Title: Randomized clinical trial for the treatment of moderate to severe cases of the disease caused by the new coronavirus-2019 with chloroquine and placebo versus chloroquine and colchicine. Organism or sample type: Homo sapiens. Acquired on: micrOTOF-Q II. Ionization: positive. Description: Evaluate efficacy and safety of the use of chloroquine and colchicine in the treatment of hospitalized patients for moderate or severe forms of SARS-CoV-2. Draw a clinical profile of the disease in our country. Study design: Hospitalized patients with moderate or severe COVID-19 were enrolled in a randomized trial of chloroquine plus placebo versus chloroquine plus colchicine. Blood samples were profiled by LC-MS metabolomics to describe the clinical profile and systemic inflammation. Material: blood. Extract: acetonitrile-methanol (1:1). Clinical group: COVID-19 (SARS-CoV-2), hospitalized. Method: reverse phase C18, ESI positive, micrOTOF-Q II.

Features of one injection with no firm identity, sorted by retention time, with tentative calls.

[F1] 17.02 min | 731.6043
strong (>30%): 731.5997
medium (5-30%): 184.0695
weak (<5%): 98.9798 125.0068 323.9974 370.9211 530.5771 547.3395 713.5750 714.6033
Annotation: Best ion formula, uncertain: C41H84N2O6P+.

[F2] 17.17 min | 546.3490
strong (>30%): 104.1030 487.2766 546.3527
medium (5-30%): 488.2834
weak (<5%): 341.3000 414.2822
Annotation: Tentatively the lipid LPC 18:0 (C26H54NO7P, [M+Na]+). A better scan would help confirm this.
Assigned peaks: 487.2766 = C23H45NaO7P+ loss of C3H9N | 546.3527 = precursor

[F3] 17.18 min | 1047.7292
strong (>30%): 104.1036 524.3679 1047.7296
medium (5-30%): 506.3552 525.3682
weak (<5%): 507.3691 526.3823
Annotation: Ion formula C52H109N2O14P2+; adduct and structure open. Some main peaks are unassigned, so the spectrum may be mixed.

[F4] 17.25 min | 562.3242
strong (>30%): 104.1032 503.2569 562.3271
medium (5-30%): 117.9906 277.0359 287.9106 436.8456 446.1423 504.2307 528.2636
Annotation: Best ion formula, uncertain: C26H54KNO7P+. Another ion of the same compound would help confirm this.

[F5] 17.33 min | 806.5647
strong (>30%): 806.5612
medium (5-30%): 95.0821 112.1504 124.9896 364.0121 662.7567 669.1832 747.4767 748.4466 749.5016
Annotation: Ion formula C44H82NNaO8P+; adduct and structure open. Another ion of the same compound would help confirm this.

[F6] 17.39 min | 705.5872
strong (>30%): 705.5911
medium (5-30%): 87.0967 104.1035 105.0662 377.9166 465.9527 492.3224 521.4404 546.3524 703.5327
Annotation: Best ion formula, uncertain: C39H82N2O6P+.

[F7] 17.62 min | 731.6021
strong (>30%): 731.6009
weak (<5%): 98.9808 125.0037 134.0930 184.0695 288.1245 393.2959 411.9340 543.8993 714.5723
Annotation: Best ion formula, uncertain: C41H84N2O6P+.

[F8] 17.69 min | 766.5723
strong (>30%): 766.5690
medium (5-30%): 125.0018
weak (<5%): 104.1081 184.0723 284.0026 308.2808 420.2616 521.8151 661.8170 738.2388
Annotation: Best ion formula, uncertain: C44H81NO7P+.

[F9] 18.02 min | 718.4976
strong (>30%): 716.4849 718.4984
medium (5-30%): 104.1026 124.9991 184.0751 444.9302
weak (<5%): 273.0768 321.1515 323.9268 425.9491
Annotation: Ranked ion formulas (unconfirmed): C38H73NO9P+ 0.28.

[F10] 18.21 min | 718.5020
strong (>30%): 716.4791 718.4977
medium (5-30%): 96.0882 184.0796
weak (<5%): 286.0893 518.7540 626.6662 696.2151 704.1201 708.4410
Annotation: Ranked ion formulas (unconfirmed): C38H73NO9P+ 0.15.

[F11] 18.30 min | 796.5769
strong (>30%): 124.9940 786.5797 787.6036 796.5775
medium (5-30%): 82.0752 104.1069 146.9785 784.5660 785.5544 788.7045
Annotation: By mass alone: 104.1069 C5H14NO+. Possible markers: 104.1069 (choline).

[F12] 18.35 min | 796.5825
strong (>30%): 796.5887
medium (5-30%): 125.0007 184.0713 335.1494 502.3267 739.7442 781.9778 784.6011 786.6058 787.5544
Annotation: Best ion formula, uncertain: C45H83NO8P+.

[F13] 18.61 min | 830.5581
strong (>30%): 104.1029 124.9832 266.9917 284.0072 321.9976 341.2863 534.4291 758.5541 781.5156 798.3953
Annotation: Best ion formula, uncertain: C46H82NNaO8P+. Another ion of the same compound would help confirm this.

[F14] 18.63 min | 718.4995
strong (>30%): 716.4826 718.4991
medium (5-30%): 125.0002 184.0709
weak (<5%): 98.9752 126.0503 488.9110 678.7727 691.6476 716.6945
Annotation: Best ion formula, uncertain: C38H73NO9P+.

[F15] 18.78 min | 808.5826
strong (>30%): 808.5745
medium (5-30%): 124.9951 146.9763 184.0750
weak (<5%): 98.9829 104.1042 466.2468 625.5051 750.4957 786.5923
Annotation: Best ion formula, uncertain: C46H83NO8P+.

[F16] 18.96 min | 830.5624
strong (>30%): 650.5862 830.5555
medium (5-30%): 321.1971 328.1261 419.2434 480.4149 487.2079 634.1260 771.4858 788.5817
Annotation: Best ion formula, uncertain: C46H82NNaO8P+. Another ion of the same compound would help confirm this.

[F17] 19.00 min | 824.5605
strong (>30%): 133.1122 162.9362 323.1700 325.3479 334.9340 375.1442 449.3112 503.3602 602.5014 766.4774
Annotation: Best ion formula, uncertain: C44H84KNO8P+. Another ion of the same compound would help confirm this.

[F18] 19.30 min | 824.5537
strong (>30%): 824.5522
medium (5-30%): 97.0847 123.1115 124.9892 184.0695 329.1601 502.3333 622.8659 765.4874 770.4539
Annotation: Best ion formula, uncertain: C44H84KNO8P+. Another ion of the same compound would help confirm this.

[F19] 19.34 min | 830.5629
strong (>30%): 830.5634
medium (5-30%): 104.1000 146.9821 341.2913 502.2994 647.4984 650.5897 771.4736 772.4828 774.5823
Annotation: Best ion formula, uncertain: C46H82NNaO8P+. Another ion of the same compound would help confirm this.

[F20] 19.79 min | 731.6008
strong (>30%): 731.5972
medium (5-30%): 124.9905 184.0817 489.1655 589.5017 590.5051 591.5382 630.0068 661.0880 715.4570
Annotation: Ranked ion formulas (unconfirmed): C41H84N2O6P+ 0.13.

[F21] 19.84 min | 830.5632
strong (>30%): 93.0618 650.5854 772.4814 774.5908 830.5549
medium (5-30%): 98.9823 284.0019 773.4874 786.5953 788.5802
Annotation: Ion formula C46H82NNaO8P+; adduct and structure open. Another ion of the same compound would help confirm this.

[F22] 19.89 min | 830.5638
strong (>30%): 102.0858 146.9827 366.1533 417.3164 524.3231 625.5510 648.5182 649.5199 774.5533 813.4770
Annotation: Best ion formula, uncertain: C46H82NNaO8P+. Another ion of the same compound would help confirm this.

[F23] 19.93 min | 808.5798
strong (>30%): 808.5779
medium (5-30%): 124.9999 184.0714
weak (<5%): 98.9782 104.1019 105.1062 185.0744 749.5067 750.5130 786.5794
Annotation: Likely the lipid PC 38:5 (C46H82NO8P, [M+H]+).
Assigned peaks: 124.9999 = C2H6O4P+ | 184.0714 = C5H15NO4P+ | 749.5067 = C43H74O8P+ loss of C3H9N | 808.5779 = precursor

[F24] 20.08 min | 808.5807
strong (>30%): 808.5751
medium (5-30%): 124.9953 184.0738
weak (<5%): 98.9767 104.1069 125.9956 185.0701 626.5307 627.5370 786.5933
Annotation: Ion formula C44H84NNaO8P+; adduct and structure open. Likely class: Glycerophospholipids. Another ion of the same compound would help confirm this.
Assigned peaks: 104.1069 = C5H14NO+ | 808.5751 = precursor

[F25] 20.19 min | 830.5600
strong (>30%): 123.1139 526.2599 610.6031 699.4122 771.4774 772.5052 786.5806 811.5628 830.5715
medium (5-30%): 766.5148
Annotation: Tentatively the lipid PC 38:5 (C46H82NO8P, [M+Na]+). Another ion of the same compound would help confirm this.
Assigned peaks: 526.2599 = C26H41NO8P+ | 830.5715 = precursor

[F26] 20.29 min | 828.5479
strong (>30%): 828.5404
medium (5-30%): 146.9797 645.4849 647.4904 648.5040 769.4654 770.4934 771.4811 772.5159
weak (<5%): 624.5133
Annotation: Best ion formula, uncertain: C46H80NNaO8P+.

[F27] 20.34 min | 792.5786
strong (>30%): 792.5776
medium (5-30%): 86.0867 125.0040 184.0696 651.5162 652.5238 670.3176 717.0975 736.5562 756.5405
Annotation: Best ion formula, uncertain: C42H83NO10P+. A better scan would help confirm this.

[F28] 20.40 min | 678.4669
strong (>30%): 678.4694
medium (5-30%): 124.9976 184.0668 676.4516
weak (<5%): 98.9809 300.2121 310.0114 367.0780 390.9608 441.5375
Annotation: Best ion formula, uncertain: C35H69NO9P+.

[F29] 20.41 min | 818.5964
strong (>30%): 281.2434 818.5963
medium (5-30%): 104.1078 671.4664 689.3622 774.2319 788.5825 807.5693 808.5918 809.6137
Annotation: Neutral losses: CH2O to 788.5825. By mass alone: 104.1078 C5H14NO+. Possible markers: 104.1078 (choline).

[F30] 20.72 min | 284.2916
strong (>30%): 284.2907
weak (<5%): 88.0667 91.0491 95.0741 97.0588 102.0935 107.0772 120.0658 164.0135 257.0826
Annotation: No confident match or formula.

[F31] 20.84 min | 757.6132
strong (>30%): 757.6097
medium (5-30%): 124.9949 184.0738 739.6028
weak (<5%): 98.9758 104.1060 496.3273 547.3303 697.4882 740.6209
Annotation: Neutral losses: H2O to 739.6028. By mass alone: 104.1060 C5H14NO+. Possible markers: 104.1060 (choline).

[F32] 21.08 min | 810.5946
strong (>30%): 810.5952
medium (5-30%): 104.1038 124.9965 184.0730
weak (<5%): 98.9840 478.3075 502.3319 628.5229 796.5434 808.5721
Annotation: Lipid PC 38:4 (C46H84NO8P, [M+H]+); chains and positions are not fixed.

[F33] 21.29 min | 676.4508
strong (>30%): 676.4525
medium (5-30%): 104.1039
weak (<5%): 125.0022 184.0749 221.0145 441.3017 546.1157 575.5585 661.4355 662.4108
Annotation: Best ion formula, uncertain: C35H67NO9P+.

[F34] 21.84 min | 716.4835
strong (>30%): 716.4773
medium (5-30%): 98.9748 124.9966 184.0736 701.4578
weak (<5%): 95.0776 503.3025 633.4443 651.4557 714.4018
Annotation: Tentatively the lipid PS 32:1 (C38H72NO10P, [M+H-H2O]+).
Assigned peaks: 633.4443 = C34H66O8P+ loss of C4H5NO | 651.4557 = C34H68O9P+ loss of C4H3N | 716.4773 = precursor
